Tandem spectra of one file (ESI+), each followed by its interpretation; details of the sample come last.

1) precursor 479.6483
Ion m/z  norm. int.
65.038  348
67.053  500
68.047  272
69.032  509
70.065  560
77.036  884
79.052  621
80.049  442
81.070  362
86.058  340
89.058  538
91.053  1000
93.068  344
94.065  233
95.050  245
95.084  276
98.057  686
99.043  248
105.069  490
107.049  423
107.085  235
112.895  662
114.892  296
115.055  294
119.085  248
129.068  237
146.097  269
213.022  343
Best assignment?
Fragments with one fitting formula: 115.055 C9H7+, 107.049 C7H7O+, 81.070 C6H9+, 70.065 C4H8N+. Often a marker: 70.065 (proline immonium); isomers are possible. Formula: undetermined. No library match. Retention time: 2.9 min.

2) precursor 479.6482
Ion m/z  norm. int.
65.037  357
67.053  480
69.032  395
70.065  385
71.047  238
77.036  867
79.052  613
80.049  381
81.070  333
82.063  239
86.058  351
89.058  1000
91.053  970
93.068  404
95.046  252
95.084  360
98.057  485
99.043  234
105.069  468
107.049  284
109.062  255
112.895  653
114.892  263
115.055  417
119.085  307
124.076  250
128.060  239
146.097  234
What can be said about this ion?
Fragments with one fitting formula: 124.076 C7H10NO+, 115.055 C9H7+, 107.049 C7H7O+, 81.070 C6H9+, 70.065 C4H8N+. Often a marker: 70.065 (proline immonium); isomers are possible. Formula: undetermined. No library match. Retention time: 3.0 min.

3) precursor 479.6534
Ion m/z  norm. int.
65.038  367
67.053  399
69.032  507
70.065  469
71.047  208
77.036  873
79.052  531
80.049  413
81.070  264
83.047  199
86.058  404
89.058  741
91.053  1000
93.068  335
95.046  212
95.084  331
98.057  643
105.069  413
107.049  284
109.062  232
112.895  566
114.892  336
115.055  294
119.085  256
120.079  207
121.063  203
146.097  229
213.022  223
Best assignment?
Fragments with one fitting formula: 115.055 C9H7+, 107.049 C7H7O+, 81.070 C6H9+, 70.065 C4H8N+. Often a marker: 70.065 (proline immonium); isomers are possible. Formula: undetermined. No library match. Retention time: 2.9 min.

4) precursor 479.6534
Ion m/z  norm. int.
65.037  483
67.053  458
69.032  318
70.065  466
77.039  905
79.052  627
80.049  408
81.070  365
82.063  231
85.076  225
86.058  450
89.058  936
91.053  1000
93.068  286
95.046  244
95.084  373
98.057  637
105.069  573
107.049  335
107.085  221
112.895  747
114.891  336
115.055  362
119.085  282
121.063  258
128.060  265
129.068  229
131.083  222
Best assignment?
Fragments with one fitting formula: 115.055 C9H7+, 107.049 C7H7O+, 85.076 C4H9N2+, 81.070 C6H9+, 77.039 C6H5+, 70.065 C4H8N+. Often a marker: 70.065 (proline immonium); isomers are possible. Formula: undetermined. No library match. Retention time: 3.0 min.

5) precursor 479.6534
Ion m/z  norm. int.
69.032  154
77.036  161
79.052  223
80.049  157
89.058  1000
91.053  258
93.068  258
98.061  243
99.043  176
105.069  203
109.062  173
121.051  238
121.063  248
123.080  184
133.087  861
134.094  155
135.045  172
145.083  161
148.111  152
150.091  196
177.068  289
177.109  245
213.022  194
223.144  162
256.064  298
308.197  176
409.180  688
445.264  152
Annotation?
Fragments with one fitting formula: 150.091 C9H12NO+, 123.080 C8H11O+, 121.051 C5H5N4+. Formula: undetermined. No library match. Retention time: 2.9 min.

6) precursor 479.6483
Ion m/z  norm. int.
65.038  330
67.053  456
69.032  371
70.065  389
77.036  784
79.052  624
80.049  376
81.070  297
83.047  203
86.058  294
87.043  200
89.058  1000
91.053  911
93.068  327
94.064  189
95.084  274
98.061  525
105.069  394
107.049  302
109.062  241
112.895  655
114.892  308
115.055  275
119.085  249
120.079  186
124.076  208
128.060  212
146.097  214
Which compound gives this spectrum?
Fragments with one fitting formula: 124.076 C7H10NO+, 115.055 C9H7+, 107.049 C7H7O+, 81.070 C6H9+, 70.065 C4H8N+. Often a marker: 70.065 (proline immonium); isomers are possible. Formula: undetermined. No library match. Retention time: 3.0 min.

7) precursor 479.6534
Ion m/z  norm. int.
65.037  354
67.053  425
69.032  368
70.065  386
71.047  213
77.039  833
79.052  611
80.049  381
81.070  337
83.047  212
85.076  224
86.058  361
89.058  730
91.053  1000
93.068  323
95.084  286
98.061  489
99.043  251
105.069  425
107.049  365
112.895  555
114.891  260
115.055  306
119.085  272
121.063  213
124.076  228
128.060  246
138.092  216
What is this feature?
Fragments with one fitting formula: 124.076 C7H10NO+, 115.055 C9H7+, 107.049 C7H7O+, 85.076 C4H9N2+, 81.070 C6H9+, 77.039 C6H5+, 70.065 C4H8N+. Often a marker: 70.065 (proline immonium); isomers are possible. Formula: undetermined. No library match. Retention time: 3.0 min.

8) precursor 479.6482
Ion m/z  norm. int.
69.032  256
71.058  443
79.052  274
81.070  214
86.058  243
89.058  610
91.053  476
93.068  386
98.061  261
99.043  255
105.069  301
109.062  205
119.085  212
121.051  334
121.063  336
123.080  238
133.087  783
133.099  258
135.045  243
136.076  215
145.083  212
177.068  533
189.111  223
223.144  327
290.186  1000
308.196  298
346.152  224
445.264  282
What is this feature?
Fragments with one fitting formula: 136.076 C8H10NO+, 123.080 C8H11O+, 121.051 C5H5N4+, 81.070 C6H9+. Often a marker: 136.076 (tyrosine immonium); isomers are possible. Formula: undetermined. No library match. Retention time: 3.0 min.

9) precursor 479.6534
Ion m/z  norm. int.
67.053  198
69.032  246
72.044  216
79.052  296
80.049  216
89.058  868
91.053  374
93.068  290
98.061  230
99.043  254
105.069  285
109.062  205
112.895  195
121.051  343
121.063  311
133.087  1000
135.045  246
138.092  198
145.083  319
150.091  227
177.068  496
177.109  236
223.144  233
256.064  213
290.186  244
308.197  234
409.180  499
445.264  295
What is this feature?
Fragments with one fitting formula: 150.091 C9H12NO+, 121.051 C5H5N4+, 72.044 C3H6NO+. Formula: undetermined. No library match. Retention time: 3.0 min.

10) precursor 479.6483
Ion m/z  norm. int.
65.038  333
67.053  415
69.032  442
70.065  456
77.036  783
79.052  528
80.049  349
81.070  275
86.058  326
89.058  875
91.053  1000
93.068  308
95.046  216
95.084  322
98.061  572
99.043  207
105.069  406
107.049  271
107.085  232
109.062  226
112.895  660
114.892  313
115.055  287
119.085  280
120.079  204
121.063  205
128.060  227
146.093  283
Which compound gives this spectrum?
Fragments with one fitting formula: 115.055 C9H7+, 107.049 C7H7O+, 81.070 C6H9+, 70.065 C4H8N+. Often a marker: 70.065 (proline immonium); isomers are possible. Formula: undetermined. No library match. Retention time: 2.9 min.

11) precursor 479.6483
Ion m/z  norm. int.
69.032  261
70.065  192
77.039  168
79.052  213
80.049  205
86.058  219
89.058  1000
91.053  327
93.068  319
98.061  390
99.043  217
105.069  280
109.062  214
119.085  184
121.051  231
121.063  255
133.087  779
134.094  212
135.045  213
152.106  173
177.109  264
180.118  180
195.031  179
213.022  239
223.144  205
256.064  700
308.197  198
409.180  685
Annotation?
Fragments with one fitting formula: 121.051 C5H5N4+, 77.039 C6H5+, 70.065 C4H8N+. Often a marker: 70.065 (proline immonium); isomers are possible. Formula: undetermined. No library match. Retention time: 2.9 min.

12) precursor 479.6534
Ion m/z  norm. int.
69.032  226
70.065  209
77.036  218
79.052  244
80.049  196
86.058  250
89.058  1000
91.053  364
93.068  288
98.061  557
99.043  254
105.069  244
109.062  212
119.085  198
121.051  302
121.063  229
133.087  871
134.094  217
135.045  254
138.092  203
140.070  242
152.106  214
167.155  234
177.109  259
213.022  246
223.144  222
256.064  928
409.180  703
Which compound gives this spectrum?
Fragments with one fitting formula: 121.051 C5H5N4+, 70.065 C4H8N+. Often a marker: 70.065 (proline immonium); isomers are possible. Formula: undetermined. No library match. Retention time: 2.9 min.

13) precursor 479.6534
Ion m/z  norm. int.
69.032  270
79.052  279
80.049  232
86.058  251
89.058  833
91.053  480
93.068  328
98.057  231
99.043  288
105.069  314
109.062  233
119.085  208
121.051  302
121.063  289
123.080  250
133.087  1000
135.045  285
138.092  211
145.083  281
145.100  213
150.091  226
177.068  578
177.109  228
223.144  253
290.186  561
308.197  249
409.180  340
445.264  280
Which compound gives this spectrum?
Fragments with one fitting formula: 150.091 C9H12NO+, 123.080 C8H11O+, 121.051 C5H5N4+. Formula: undetermined. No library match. Retention time: 3.0 min.

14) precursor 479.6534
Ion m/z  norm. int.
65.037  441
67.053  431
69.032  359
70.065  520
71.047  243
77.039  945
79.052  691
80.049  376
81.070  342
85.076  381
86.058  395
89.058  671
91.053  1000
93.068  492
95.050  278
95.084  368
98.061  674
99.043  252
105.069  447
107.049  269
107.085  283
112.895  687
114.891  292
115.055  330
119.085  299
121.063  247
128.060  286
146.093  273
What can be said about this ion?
Fragments with one fitting formula: 115.055 C9H7+, 107.049 C7H7O+, 85.076 C4H9N2+, 81.070 C6H9+, 77.039 C6H5+, 70.065 C4H8N+. Often a marker: 70.065 (proline immonium); isomers are possible. Formula: undetermined. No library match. Retention time: 3.0 min.

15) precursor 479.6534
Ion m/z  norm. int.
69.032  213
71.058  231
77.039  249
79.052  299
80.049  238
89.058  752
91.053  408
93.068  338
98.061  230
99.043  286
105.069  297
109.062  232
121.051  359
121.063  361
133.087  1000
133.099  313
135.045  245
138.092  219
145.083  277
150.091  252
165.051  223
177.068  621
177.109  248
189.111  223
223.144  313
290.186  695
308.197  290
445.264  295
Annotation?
Fragments with one fitting formula: 150.091 C9H12NO+, 121.051 C5H5N4+, 77.039 C6H5+. Formula: undetermined. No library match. Retention time: 3.0 min.

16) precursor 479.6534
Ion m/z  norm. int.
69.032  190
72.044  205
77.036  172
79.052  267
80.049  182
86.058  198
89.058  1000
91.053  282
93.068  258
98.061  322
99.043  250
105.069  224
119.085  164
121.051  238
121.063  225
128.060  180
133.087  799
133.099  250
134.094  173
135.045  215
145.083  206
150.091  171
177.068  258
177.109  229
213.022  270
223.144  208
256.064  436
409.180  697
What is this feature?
Fragments with one fitting formula: 150.091 C9H12NO+, 121.051 C5H5N4+, 72.044 C3H6NO+. Formula: undetermined. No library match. Retention time: 2.9 min.

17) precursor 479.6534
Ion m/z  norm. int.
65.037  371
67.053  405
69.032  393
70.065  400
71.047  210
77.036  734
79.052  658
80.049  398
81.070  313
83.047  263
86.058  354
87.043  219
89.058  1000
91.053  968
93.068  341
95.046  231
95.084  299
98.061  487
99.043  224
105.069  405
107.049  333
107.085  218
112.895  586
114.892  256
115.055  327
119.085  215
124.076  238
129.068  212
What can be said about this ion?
Fragments with one fitting formula: 124.076 C7H10NO+, 115.055 C9H7+, 107.049 C7H7O+, 81.070 C6H9+, 70.065 C4H8N+. Often a marker: 70.065 (proline immonium); isomers are possible. Formula: undetermined. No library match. Retention time: 3.0 min.

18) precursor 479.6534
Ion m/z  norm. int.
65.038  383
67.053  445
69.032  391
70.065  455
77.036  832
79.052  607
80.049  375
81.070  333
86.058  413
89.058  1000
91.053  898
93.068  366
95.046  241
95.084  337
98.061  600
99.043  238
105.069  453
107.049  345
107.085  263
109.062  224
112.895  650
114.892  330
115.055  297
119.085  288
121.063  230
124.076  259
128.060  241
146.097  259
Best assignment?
Fragments with one fitting formula: 124.076 C7H10NO+, 115.055 C9H7+, 107.049 C7H7O+, 81.070 C6H9+, 70.065 C4H8N+. Often a marker: 70.065 (proline immonium); isomers are possible. Formula: undetermined. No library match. Retention time: 2.9 min.

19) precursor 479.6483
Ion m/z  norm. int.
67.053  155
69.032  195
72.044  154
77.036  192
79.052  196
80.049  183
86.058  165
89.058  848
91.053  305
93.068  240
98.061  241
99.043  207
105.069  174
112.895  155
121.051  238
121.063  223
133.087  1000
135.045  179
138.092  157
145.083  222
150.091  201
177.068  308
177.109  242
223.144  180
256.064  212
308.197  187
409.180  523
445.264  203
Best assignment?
Fragments with one fitting formula: 150.091 C9H12NO+, 121.051 C5H5N4+, 72.044 C3H6NO+. Formula: undetermined. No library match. Retention time: 3.0 min.

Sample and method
Organism listed for the study: Water
Study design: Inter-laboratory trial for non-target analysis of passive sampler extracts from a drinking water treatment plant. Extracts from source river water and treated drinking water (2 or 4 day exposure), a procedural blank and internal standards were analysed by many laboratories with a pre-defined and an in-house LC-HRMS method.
Material: drinking water passive sampler extract
Method: in-house method, reversed-phase LC-HRMS
